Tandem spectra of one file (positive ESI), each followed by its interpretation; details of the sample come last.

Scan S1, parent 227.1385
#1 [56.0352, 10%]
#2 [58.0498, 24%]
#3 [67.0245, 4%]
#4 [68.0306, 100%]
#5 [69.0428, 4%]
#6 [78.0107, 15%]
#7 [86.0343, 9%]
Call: The ion is C11H19N2O3+. A better scan would help confirm this. Some main peaks are unassigned, so the spectrum may be mixed. Retention time: 1.1 min.

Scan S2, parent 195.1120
#1 [68.0496, 54%] = C4H6N+
#2 [69.0550, 13%]
#3 [70.0500, 43%]
#4 [70.0647, 100%] = C4H8N+
#5 [72.0699, 24%]
#6 [77.0349, 8%]
#7 [80.0461, 32%]
#8 [121.0731, 25%]
Call: Best ion formula, uncertain: C10H15N2O2+. Retention time: 0.9 min.

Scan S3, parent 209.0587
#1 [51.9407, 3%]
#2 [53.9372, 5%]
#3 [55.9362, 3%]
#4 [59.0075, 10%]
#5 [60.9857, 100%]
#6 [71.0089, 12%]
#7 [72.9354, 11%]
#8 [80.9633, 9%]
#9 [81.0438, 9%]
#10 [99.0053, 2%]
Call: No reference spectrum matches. Ranked ion formulas (unconfirmed): C6H13N2O4S+ (score 0.22, explains 48%). Retention time: 0.5 min.

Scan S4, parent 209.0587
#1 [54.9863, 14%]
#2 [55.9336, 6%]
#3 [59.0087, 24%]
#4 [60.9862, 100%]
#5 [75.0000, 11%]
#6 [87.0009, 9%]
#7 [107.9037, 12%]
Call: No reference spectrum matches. Ranked ion formulas (unconfirmed): C6H13N2O4S+ (score 0.16, explains 51%). Retention time: 0.5 min.

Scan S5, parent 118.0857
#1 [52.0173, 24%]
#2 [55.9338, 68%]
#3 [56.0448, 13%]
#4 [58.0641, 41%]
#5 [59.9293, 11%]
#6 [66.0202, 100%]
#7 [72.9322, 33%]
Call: Best ion formula, uncertain: C5H12NO2+. Some main peaks are unassigned, so the spectrum may be mixed. Retention time: 0.8 min.

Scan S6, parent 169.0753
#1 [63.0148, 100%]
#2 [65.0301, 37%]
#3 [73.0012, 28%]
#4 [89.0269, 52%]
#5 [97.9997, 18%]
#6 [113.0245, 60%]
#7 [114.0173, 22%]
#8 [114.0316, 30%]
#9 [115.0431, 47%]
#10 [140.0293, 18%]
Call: The ion is C11H9N2+. A better scan would help confirm this. Some main peaks are unassigned, so the spectrum may be mixed. Retention time: 1.1 min.

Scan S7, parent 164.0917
#1 [52.0173, 79%] = C3H2N+
#2 [53.0133, 50%] = C2HN2+
#3 [54.0211, 26%]
#4 [65.0123, 55%] = C3HN2+
#5 [66.0201, 100%]
#6 [67.0280, 46%] = C3H3N2+
#7 [77.0394, 15%]
#8 [79.0262, 17%]
#9 [81.0328, 13%]
#10 [93.0297, 24%]
Call: [M+H]+ of C7H9N5, probably 6-dimethylaminopurine, CN(C)c1ncnc2nc[nH]c12. Retention time: 0.6 min.
Candidates for C7H9N5 [M+H]+, with the chance of each: 0.86 6-dimethylaminopurine, CN(C)c1ncnc2nc[nH]c12; 0.14 none of these

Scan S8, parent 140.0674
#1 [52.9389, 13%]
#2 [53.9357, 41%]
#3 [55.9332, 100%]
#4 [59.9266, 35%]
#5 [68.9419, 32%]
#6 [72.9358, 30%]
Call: Best ion formula, uncertain: C5H11NNaO2+. Another ion of the same compound would help confirm this. Some main peaks are unassigned, so the spectrum may be mixed. Retention time: 0.4 min.

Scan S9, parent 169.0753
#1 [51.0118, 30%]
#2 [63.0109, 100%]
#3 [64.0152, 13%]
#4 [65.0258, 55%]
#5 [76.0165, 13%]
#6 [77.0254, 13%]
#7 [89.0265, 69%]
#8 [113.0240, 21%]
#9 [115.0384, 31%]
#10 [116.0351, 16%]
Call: C11H9N2+; most likely C11H8N2 as [M+H]+. No structure assigned. A better scan would help confirm this. Retention time: 1.1 min.
Candidates for C11H8N2 [M+H]+, with the chance of each: 0.48 Norharman, c1ccc2c(c1)[nH]c1cnccc12; 0.04 C1=Cc2c[nH]c3cccc(c23)C=N1; 0.48 none of these

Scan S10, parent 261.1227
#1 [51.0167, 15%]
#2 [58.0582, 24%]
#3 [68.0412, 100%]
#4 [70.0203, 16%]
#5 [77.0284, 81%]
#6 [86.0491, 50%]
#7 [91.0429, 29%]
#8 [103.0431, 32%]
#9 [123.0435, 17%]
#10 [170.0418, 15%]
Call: Best ion formula, uncertain: C14H17N2O3+. A better scan would help confirm this. Some main peaks are unassigned, so the spectrum may be mixed. Retention time: 1.1 min.

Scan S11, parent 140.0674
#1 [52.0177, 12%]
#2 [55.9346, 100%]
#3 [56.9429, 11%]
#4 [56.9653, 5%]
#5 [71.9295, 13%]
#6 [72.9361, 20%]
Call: Likely inorganic or metal-containing ion. Retention time: 0.5 min.

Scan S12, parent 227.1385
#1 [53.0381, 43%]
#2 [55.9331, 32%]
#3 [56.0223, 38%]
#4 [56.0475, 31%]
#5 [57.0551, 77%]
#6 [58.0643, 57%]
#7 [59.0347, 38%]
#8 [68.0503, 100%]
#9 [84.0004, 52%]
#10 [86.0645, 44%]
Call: The ion is C11H19N2O3+. A better scan would help confirm this. Retention time: 1.0 min.

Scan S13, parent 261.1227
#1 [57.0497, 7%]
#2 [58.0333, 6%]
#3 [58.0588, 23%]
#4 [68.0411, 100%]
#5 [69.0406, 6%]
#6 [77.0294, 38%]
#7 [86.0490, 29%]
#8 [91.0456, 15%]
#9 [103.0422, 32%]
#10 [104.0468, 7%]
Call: Best ion formula, uncertain: C14H17N2O3+. A better scan would help confirm this. Some main peaks are unassigned, so the spectrum may be mixed. Retention time: 1.1 min.

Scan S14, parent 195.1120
#1 [53.0396, 34%] = C4H5+
#2 [68.0509, 8%] = C4H6N+
#3 [70.0653, 100%] = C4H8N+
#4 [71.0671, 2%]
#5 [78.0326, 3%]
#6 [92.0482, 6%] = C6H6N+
#7 [98.0611, 24%] = C5H8NO+
#8 [113.0344, 7%] = C4H5N2O2+
Call: Likely O=C1C2CCCN2C(=O)C2CCCN12 or a close isomer (C10H14N2O2, [M+H]+). Retention time: 1.0 min.
Candidates for C10H14N2O2 [M+H]+, with the chance of each: 0.72 O=C1C2CCCN2C(=O)C2CCCN12; 0.05 C=CCC1NC(=O)C2CCCN2C1=O; 0.23 none of these

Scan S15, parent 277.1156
#1 [51.0224, 10%] = C4H3+
#2 [55.0196, 8%]
#3 [58.0639, 10%] = C3H8N+
#4 [68.0482, 37%] = C4H6N+
#5 [77.0386, 100%] = C6H5+
#6 [78.0419, 13%]
#7 [81.0343, 15%] = C5H5O+
#8 [91.0538, 22%] = C7H7+
#9 [107.0498, 36%] = C7H7O+
#10 [112.0381, 16%] = C5H6NO2+
Call: Tentatively cyclo(3-Hydroxy-Pro-Tyr), O=C1NC(Cc2ccc(O)cc2)C(=O)N2CC(O)CC12 or a related isomer (C14H16N2O4, [M+H]+). Likely class: Carboxylic acids and derivatives. Retention time: 0.8 min.
Candidates for C14H16N2O4 [M+H]+, with the chance of each: 0.60 cyclo(3-Hydroxy-Pro-Tyr), O=C1NC(Cc2ccc(O)cc2)C(=O)N2CC(O)CC12; 0.40 none of these

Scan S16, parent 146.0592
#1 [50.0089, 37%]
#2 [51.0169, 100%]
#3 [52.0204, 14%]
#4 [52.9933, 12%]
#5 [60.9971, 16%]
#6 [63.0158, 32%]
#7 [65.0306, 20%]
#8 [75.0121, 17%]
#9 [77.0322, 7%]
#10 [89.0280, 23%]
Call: The ion is C9H8NO+. Some main peaks are unassigned, so the spectrum may be mixed. Retention time: 1.1 min.

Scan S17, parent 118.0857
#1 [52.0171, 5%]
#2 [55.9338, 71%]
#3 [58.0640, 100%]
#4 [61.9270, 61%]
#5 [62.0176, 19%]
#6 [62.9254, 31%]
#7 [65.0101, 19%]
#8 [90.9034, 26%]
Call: The ion is C5H12NO2+. Some main peaks are unassigned, so the spectrum may be mixed. Retention time: 0.7 min.

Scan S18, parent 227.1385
#1 [53.0376, 15%] = C4H5+
#2 [57.0241, 9%]
#3 [58.0632, 26%]
#4 [66.0149, 12%]
#5 [67.0529, 14%] = C5H7+
#6 [68.0476, 100%] = C4H6N+
#7 [69.0540, 11%]
#8 [69.9347, 25%]
#9 [96.0419, 14%]
#10 [185.0922, 8%] = C8H13N2O3+
Call: C11H19N2O3+; most likely C11H18N2O3 as [M+H]+. No structure assigned. A better scan would help confirm this. Retention time: 1.0 min.
Candidates for C11H18N2O3 [M+H]+, with the chance of each: 0.09 CC(C)CC1NC(=O)C2C(O)CCN2C1=O; 0.08 cyclo(L-Leu-L-4-Hyp), CC(C)CC1NC(=O)C2CC(O)CN2C1=O; 0.06 CCC(C)C1NC(=O)C2C(O)CCN2C1=O; 0.03 CCC(C)C1NC(=O)C2CC(O)CN2C1=O; 0.74 none of these

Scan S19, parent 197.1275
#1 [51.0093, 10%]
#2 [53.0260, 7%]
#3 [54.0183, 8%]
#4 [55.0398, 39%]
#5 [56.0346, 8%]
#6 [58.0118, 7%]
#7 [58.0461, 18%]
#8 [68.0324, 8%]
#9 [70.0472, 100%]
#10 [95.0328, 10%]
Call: Best ion formula, uncertain: C10H17N2O2+. A better scan would help confirm this. Some main peaks are unassigned, so the spectrum may be mixed. Retention time: 1.1 min.

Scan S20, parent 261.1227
#1 [51.0215, 16%] = C4H3+
#2 [55.0157, 13%]
#3 [56.0479, 14%] = C3H6N+
#4 [68.0479, 44%] = C4H6N+
#5 [69.0486, 19%]
#6 [70.0641, 63%] = C4H8N+
#7 [77.0380, 100%] = C6H5+
#8 [86.0622, 36%]
#9 [91.0518, 13%]
#10 [107.0499, 27%] = C7H7O+
Call: Tentatively cyclo(tyrosyl-prolyl), O=C1NC(Cc2ccc(O)cc2)C(=O)N2CCCC12 or a related isomer (C14H16N2O3, [M+H]+). Likely class: Carboxylic acids and derivatives. Retention time: 1.0 min.
Candidates for C14H16N2O3 [M+H]+, with the chance of each: 0.63 cyclo(tyrosyl-prolyl), O=C1NC(Cc2ccc(O)cc2)C(=O)N2CCCC12; 0.03 O=C1C2CCCN2C(=O)C(Cc2ccccc2)N1O (in silico); 0.34 none of these

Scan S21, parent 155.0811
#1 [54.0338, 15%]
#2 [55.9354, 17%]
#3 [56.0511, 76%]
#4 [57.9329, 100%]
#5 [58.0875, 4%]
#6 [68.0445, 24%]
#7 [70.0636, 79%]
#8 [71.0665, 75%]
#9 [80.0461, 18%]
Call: C7H11N2O2+; most likely C7H10N2O2 as [M+H]+. No structure assigned. Some main peaks are unassigned, so the spectrum may be mixed. Retention time: 0.6 min.

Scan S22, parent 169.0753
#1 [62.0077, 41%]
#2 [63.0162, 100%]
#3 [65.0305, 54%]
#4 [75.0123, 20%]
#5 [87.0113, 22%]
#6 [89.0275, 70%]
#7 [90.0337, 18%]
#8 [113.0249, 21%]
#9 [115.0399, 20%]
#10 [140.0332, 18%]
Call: The ion is C11H9N2+. A better scan would help confirm this. Some main peaks are unassigned, so the spectrum may be mixed. Retention time: 1.1 min.

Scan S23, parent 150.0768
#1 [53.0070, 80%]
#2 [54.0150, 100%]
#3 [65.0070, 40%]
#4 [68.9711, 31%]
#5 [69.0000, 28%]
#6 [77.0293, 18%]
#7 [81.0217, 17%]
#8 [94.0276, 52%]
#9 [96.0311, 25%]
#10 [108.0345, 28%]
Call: Best ion formula, uncertain: C6H8N5+. A better scan would help confirm this. Some main peaks are unassigned, so the spectrum may be mixed. Retention time: 1.2 min.

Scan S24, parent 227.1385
#1 [51.0202, 20%]
#2 [51.9407, 19%]
#3 [53.0377, 16%] = C4H5+
#4 [58.0621, 33%]
#5 [59.0693, 15%]
#6 [66.0323, 16%] = C4H4N+
#7 [68.0488, 100%] = C4H6N+
#8 [71.0580, 12%]
#9 [77.0361, 13%]
#10 [86.0576, 21%]
Call: Tentatively cyclo(L-Leu-L-4-Hyp), CC(C)CC1NC(=O)C2CC(O)CN2C1=O or a related isomer (C11H18N2O3, [M+H]+). Likely class: Carboxylic acids and derivatives. A better scan would help confirm this. Retention time: 1.1 min.
Candidates for C11H18N2O3 [M+H]+, with the chance of each: 0.21 cyclo(L-Leu-L-4-Hyp), CC(C)CC1NC(=O)C2CC(O)CN2C1=O; 0.05 CC(C)CC1NC(=O)C2C(O)CCN2C1=O; 0.04 CCC(C)C1NC(=O)C2CC(O)CN2C1=O; 0.04 CCC(C)C1NC(=O)C2C(O)CCN2C1=O; 0.66 none of these

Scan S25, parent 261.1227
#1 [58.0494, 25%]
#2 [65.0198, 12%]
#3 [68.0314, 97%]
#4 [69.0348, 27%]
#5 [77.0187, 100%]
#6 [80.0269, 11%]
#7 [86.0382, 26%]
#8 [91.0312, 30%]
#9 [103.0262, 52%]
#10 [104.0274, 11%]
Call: The ion is C14H17N2O3+. A better scan would help confirm this. Some main peaks are unassigned, so the spectrum may be mixed. Retention time: 1.1 min.

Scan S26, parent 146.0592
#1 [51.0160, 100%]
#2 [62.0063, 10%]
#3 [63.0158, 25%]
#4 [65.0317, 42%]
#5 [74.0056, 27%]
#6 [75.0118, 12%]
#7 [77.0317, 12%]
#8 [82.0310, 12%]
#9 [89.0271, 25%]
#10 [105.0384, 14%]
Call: The ion is C9H8NO+. Some main peaks are unassigned, so the spectrum may be mixed. Retention time: 1.1 min.

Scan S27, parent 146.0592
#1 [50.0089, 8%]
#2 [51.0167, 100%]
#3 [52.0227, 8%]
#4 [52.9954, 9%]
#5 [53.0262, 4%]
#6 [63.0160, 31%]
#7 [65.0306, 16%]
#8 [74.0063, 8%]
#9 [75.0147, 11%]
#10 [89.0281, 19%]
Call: The ion is C9H8NO+. Some main peaks are unassigned, so the spectrum may be mixed. Retention time: 1.1 min.

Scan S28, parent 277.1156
#1 [55.0191, 18%] = C3H3O+
#2 [56.0482, 20%] = C3H6N+
#3 [65.0382, 21%] = C5H5+
#4 [68.0485, 87%] = C4H6N+
#5 [77.0385, 100%] = C6H5+
#6 [86.0585, 43%] = C4H8NO+
#7 [91.0534, 95%] = C7H7+
#8 [107.0455, 48%] = C2H7N2O3+
#9 [109.0460, 18%]
#10 [156.8814, 21%]
Call: Tentatively cyclo(3-Hydroxy-Pro-Tyr), O=C1NC(Cc2ccc(O)cc2)C(=O)N2CC(O)CC12 or a related isomer (C14H16N2O4, [M+H]+). Retention time: 0.8 min.
Candidates for C14H16N2O4 [M+H]+, with the chance of each: 0.60 cyclo(3-Hydroxy-Pro-Tyr), O=C1NC(Cc2ccc(O)cc2)C(=O)N2CC(O)CC12; 0.40 none of these

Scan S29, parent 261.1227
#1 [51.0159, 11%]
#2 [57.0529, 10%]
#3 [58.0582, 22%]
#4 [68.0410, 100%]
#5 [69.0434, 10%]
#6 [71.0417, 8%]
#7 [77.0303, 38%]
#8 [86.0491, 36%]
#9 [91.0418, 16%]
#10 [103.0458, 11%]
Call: Best ion formula, uncertain: C14H17N2O3+. A better scan would help confirm this. Some main peaks are unassigned, so the spectrum may be mixed. Retention time: 1.2 min.

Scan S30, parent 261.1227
#1 [57.0200, 13%]
#2 [58.0625, 20%]
#3 [68.0504, 56%] = C4H6N+
#4 [70.0652, 62%] = C4H8N+
#5 [77.0385, 100%] = C6H5+
#6 [79.0556, 12%] = C6H7+
#7 [86.0590, 13%] = C4H8NO+
#8 [91.0546, 34%] = C7H7+
#9 [103.0612, 10%]
#10 [107.0479, 23%] = C7H7O+
Call: Tentatively cyclo(tyrosyl-prolyl), O=C1NC(Cc2ccc(O)cc2)C(=O)N2CCCC12 or a related isomer (C14H16N2O3, [M+H]+). Likely class: Carboxylic acids and derivatives. Retention time: 1.0 min.
Candidates for C14H16N2O3 [M+H]+, with the chance of each: 0.63 cyclo(tyrosyl-prolyl), O=C1NC(Cc2ccc(O)cc2)C(=O)N2CCCC12; 0.03 O=C1C2CCCN2C(=O)C(Cc2ccccc2)N1O (in silico); 0.34 none of these

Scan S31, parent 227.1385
#1 [56.0501, 5%] = C3H6N+
#2 [57.0197, 6%]
#3 [58.0646, 23%] = C3H8N+
#4 [68.0494, 100%] = C4H6N+
#5 [69.0529, 7%]
#6 [71.0343, 11%]
#7 [80.0479, 6%] = C5H6N+
#8 [86.0580, 16%]
#9 [96.0443, 6%] = C5H6NO+
#10 [203.1038, 5%]
Call: Tentatively cyclo(L-Leu-L-4-Hyp), CC(C)CC1NC(=O)C2CC(O)CN2C1=O or a related isomer (C11H18N2O3, [M+H]+). Likely class: Carboxylic acids and derivatives. Retention time: 1.0 min.
Candidates for C11H18N2O3 [M+H]+, with the chance of each: 0.22 cyclo(L-Leu-L-4-Hyp), CC(C)CC1NC(=O)C2CC(O)CN2C1=O; 0.06 CC(C)CC1NC(=O)C2C(O)CCN2C1=O; 0.04 CCC(C)C1NC(=O)C2CC(O)CN2C1=O; 0.04 CCC(C)C1NC(=O)C2C(O)CCN2C1=O; 0.64 none of these

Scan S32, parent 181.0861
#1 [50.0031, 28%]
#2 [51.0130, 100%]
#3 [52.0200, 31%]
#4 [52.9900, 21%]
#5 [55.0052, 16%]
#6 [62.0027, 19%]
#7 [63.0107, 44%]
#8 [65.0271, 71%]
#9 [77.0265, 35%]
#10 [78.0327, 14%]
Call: Best ion formula, uncertain: C10H13O3+. A better scan would help confirm this. Some main peaks are unassigned, so the spectrum may be mixed. Retention time: 1.1 min.

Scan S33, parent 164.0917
#1 [52.0200, 24%]
#2 [53.0238, 50%]
#3 [56.0345, 22%]
#4 [65.0120, 24%] = C3HN2+
#5 [66.0195, 100%]
#6 [67.0282, 47%] = C3H3N2+
#7 [68.0119, 29%]
#8 [68.0386, 29%]
#9 [79.0276, 41%] = C4H3N2+
#10 [92.0245, 33%] = C4H2N3+
Call: [M+H]+ of C7H9N5, probably 6-dimethylaminopurine, CN(C)c1ncnc2nc[nH]c12. Retention time: 0.6 min.
Candidates for C7H9N5 [M+H]+, with the chance of each: 0.84 6-dimethylaminopurine, CN(C)c1ncnc2nc[nH]c12; 0.16 none of these

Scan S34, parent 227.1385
#1 [55.0539, 7%] = C4H7+
#2 [56.0091, 6%]
#3 [56.0503, 12%] = C3H6N+
#4 [58.0654, 18%] = C3H8N+
#5 [59.0696, 5%]
#6 [68.0488, 100%] = C4H6N+
#7 [69.0522, 5%]
#8 [86.0582, 6%] = C4H8NO+
#9 [95.0580, 8%]
#10 [116.0576, 4%]
Call: Tentatively cyclo(L-Leu-L-4-Hyp), CC(C)CC1NC(=O)C2CC(O)CN2C1=O or a related isomer (C11H18N2O3, [M+H]+). Likely class: Carboxylic acids and derivatives. Retention time: 1.0 min.
Candidates for C11H18N2O3 [M+H]+, with the chance of each: 0.22 cyclo(L-Leu-L-4-Hyp), CC(C)CC1NC(=O)C2CC(O)CN2C1=O; 0.06 CC(C)CC1NC(=O)C2C(O)CCN2C1=O; 0.04 CCC(C)C1NC(=O)C2CC(O)CN2C1=O; 0.04 CCC(C)C1NC(=O)C2C(O)CCN2C1=O; 0.64 none of these

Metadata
Sample origin: Antarctic bacteria
Instrument: Agilent QTOF
Preparation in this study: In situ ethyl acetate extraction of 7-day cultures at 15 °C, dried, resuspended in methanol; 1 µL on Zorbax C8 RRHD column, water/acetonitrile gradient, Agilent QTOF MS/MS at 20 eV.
Medium: CGA
Treatment: lipopolysaccharide (LPS)
Data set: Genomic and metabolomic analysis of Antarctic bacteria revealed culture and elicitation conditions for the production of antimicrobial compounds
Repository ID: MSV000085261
